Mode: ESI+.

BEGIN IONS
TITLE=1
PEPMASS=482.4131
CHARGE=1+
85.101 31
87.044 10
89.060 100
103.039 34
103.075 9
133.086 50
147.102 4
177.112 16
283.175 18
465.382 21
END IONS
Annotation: Fragments with one fitting formula: 133.086 C6H13O3+, 103.075 C5H11O2+, 103.039 C4H7O3+, 89.060 C4H9O2+, 87.044 C4H7O2+, 85.101 C6H13+. It comes off at 395 s.

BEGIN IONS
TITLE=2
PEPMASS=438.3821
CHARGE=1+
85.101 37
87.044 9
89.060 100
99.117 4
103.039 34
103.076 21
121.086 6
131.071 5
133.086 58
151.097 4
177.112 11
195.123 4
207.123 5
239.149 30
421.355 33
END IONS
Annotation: Mass differences fit NH3 to 421.355. Fragments with one fitting formula: 133.086 C6H13O3+, 121.086 C5H13O3+, 103.076 C5H11O2+, 103.039 C4H7O3+, 89.060 C4H9O2+, 87.044 C4H7O2+, 85.101 C6H13+. It comes off at 395 s.

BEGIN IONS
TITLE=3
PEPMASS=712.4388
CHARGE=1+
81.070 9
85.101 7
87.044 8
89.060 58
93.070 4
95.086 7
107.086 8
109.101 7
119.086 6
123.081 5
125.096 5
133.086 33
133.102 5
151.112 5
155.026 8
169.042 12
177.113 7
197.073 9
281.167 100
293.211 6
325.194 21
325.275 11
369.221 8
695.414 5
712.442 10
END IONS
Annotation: Ranked ion formulas (unconfirmed): C34H67NO12P+ (100% of fragment height). Fragments with one fitting formula: 133.102 C10H13+, 133.086 C6H13O3+, 125.096 C8H13O+, 123.081 C8H11O+, 119.086 C9H11+, 109.101 C8H13+, 107.086 C8H11+, 95.086 C7H11+, 89.060 C4H9O2+, 87.044 C4H7O2+, 85.101 C6H13+, 81.070 C6H9+. It comes off at 396 s.

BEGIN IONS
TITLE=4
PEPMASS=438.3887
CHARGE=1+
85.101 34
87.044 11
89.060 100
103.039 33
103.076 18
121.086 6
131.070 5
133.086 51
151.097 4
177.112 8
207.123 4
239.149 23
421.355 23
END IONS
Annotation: Fragments with one fitting formula: 133.086 C6H13O3+, 131.070 C6H11O3+, 121.086 C5H13O3+, 103.076 C5H11O2+, 103.039 C4H7O3+, 89.060 C4H9O2+, 87.044 C4H7O2+, 85.101 C6H13+. It comes off at 396 s.

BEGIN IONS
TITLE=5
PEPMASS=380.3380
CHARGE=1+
85.101 18 C6H13+
89.060 100
107.071 4 C4H11O3+
133.086 35
151.097 5 C6H15O4+
177.112 6
195.123 19 C8H19O5+
363.311 25 C20H43O5+ (loss of NH3)
END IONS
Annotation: [M+NH4]+ of C20H42O5; probably 3,6,9,12-Tetraoxatetracosan-1-ol, CCCCCCCCCCCCOCCOCCOCCOCCO or a near isomer. Likely class: Organooxygen compounds. Estimated probability 0.83. It comes off at 396 s.
Candidates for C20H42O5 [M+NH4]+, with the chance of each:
- 3,6,9,12-Tetraoxatetracosan-1-ol, CCCCCCCCCCCCOCCOCCOCCOCCO 83%
- 2-[2-[2-[2-(3-methylundecoxy)ethoxy]ethoxy]ethoxy]ethanol, CCCCCCCCC(C)CCOCCOCCOCCOCCO 6%
- none of these 11%

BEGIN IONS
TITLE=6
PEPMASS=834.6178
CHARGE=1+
85.101 25 C6H13+
87.044 18 C4H7O2+
89.060 100 C4H9O2+
97.101 5 C7H13+
117.091 15 C6H13O2+
133.086 33 C6H13O3+
177.112 11 C8H17O4+
257.248 5 C16H33O2+
834.623 5 precursor
END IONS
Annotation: [M+NH4]+ of C41H84O15; a weak lead is CCCCCCCCCCCCCOCCOCCOCCOCCOCCOCCOCCOCCOCCOCCOCCOCCOCCOCCO or something close to it. Likely class: Organooxygen compounds. Estimated probability 0.51. It comes off at 397 s.
Candidates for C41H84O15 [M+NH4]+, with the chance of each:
- CCCCCCCCCCCCCOCCOCCOCCOCCOCCOCCOCCOCCOCCOCCOCCOCCOCCOCCO 37%
- CC(C)CCCCCCCCCCOCCOCCOCCOCCOCCOCCOCCOCCOCCOCCOCCOCCOCCOCCO 5%
- none of these 58%

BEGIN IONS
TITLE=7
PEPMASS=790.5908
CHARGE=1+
85.101 27 C6H13+
87.044 17 C4H7O2+
89.060 100 C4H9O2+
97.101 6 C7H13+
117.091 17 C6H13O2+
133.086 33 C6H13O3+
177.112 11 C8H17O4+
257.248 6 C16H33O2+
790.594 4 precursor
END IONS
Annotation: Ion C39H84NO14+, likely [M+NH4]+ of C39H80O14; structure open. Estimated probability 0.84. It comes off at 398 s.
Candidates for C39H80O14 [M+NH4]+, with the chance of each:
- CCCCCCCCCCCCCOCCOCCOCCOCCOCCOCCOCCOCCOCCOCCOCCOCCOCCO 45%
- CC(C)CCCCCCCCCCOCCOCCOCCOCCOCCOCCOCCOCCOCCOCCOCCOCCOCCO 5%
- none of these 50%

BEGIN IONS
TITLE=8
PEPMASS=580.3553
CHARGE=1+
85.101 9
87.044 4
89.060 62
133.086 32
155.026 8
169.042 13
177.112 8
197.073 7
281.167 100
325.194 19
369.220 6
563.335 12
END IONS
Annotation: Ranked ion formulas (unconfirmed): C28H56NO7P2+ (94% of fragment height). Fragments with one fitting formula: 133.086 C6H13O3+, 89.060 C4H9O2+, 85.101 C6H13+. It comes off at 398 s.

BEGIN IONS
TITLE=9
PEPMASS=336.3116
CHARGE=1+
85.101 18 C6H13+
89.060 100
97.101 4 C7H13+
107.070 4 C4H11O3+
133.086 22
151.097 44 C6H15O4+
319.284 17 C18H39O4+ (loss of NH3)
END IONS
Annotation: [M+NH4]+ of C18H38O4; probably Triethylene Glycol Monododecyl Ether, CCCCCCCCCCCCOCCOCCOCCO or a near isomer. Likely class: Organooxygen compounds. Estimated probability 0.72. It comes off at 399 s.
Candidates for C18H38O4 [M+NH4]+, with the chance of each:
- Triethylene Glycol Monododecyl Ether, CCCCCCCCCCCCOCCOCCOCCO 72%
- 2-[2-[2-(10-methylundecoxy)ethoxy]ethoxy]ethanol, CC(C)CCCCCCCCCOCCOCCOCCO 6%
- 2-[2-[2-(3-methylundecoxy)ethoxy]ethoxy]ethanol, CCCCCCCCC(C)CCOCCOCCOCCO 5%
- 2-[2-[2-(9-methylundecoxy)ethoxy]ethoxy]ethanol, CCC(C)CCCCCCCCOCCOCCOCCO 4%
- 2-[2-[2-(5-methylundecoxy)ethoxy]ethoxy]ethanol, CCCCCCC(C)CCCCOCCOCCOCCO 3%
- none of these 10%

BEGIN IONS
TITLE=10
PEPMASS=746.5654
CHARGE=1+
85.101 28 C6H13+
87.044 16 C4H7O2+
89.060 100 C4H9O2+
97.101 6 C7H13+
117.091 15 C6H13O2+
133.086 32 C6H13O3+
177.112 10 C8H17O4+
257.248 7 C16H33O2+
746.567 4 precursor
END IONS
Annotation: [M+NH4]+ of C37H76O13; a weak lead is CCCCCCCCCCCCCOCCOCCOCCOCCOCCOCCOCCOCCOCCOCCOCCOCCO or something close to it. Estimated probability 0.50. It comes off at 399 s.
Candidates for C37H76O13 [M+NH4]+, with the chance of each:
- CCCCCCCCCCCCCOCCOCCOCCOCCOCCOCCOCCOCCOCCOCCOCCOCCO 37%
- CC(C)CCCCCCCCCCOCCOCCOCCOCCOCCOCCOCCOCCOCCOCCOCCOCCO 4%
- none of these 59%

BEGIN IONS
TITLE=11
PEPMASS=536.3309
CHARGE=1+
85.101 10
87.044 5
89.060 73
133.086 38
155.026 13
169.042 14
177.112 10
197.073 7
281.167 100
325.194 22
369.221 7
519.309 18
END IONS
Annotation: Fragments with one fitting formula: 133.086 C6H13O3+, 89.060 C4H9O2+, 87.044 C4H7O2+, 85.101 C6H13+. It comes off at 400 s.

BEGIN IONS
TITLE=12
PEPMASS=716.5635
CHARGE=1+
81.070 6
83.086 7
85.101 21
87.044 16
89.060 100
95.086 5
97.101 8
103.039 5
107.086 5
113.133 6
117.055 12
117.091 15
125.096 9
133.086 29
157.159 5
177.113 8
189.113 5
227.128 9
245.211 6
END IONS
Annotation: Fragments with one fitting formula: 133.086 C6H13O3+, 125.096 C8H13O+, 117.091 C6H13O2+, 117.055 C5H9O3+, 113.133 C8H17+, 97.101 C7H13+, 95.086 C7H11+, 89.060 C4H9O2+, 87.044 C4H7O2+, 85.101 C6H13+, 83.086 C6H11+, 81.070 C6H9+. It comes off at 402 s.

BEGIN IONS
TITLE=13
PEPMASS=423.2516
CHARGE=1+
152.995 30 C3H6O5P+
162.979 28 C4H4O5P+
180.990 100 C4H6O6P+
199.000 5 C4H8O7P+
237.053 10 C8H14O6P+
END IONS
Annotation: [M+H]+ of C20H39O7P; best candidate, uncertain: dibutyl 2-dibutoxyphosphorylbutanedioate, CCCCOC(=O)CC(C(=O)OCCCC)P(=O)(OCCCC)OCCCC. Likely class: Organic phosphonic acids and derivatives. Estimated probability 0.63. It comes off at 404 s.
Candidates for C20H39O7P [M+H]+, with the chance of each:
- dibutyl 2-dibutoxyphosphorylbutanedioate, CCCCOC(=O)CC(C(=O)OCCCC)P(=O)(OCCCC)OCCCC 63%
- none of these 37%

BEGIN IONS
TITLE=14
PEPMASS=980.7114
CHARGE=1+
85.101 27 C6H13+
87.044 24 C4H7O2+
89.060 100 C4H9O2+
97.101 5 C7H13+
117.091 21 C6H13O2+
133.086 29 C6H13O3+
161.117 4 C8H17O3+
177.113 11 C8H17O4+
257.248 6 C16H33O2+
END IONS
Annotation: Ion C48H102NO18+, likely [M+NH4]+ of C48H98O18; structure open. Likely class: Organooxygen compounds. Estimated probability 0.79. It comes off at 405 s.
Candidates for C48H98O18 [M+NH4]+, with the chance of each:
- CCCCCCCCCCOCC(C)OCC(C)OCC(C)OCC(C)OCCOCCOCCOCCOCCOCCOCCOCCOCCOCCOCCOCCOCCO (in silico) 12%
- none of these 88%

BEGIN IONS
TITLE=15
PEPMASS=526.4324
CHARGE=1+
85.101 38 C6H13+
87.044 9 C4H7O2+
89.060 100
97.101 7 C7H13+
99.117 4 C7H15+
111.117 5 C8H15+
117.091 10 C6H13O2+
133.086 21
177.112 10
257.248 12 C16H33O2+
301.274 5
509.406 5 C27H57O8+ (loss of NH3)
END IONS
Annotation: Ion C27H60NO8+, likely [M+NH4]+ of C27H56O8; structure open. Likely class: Organooxygen compounds. This scan alone may not settle the call. Estimated probability 0.86. It comes off at 407 s.
Candidates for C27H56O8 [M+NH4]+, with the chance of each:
- CCCCCCCCCCOCCOCCOCCOCCOCCOCCOCCOC(C)C 10%
- none of these 90%

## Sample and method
Study organism: Homo sapiens
MS platform: Q Exactive
Preparation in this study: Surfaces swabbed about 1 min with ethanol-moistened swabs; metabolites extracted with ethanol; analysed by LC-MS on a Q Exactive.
Material: surface swab
Setting: house
Extract: ethanol
Title: Homechem LCMS data
Tags: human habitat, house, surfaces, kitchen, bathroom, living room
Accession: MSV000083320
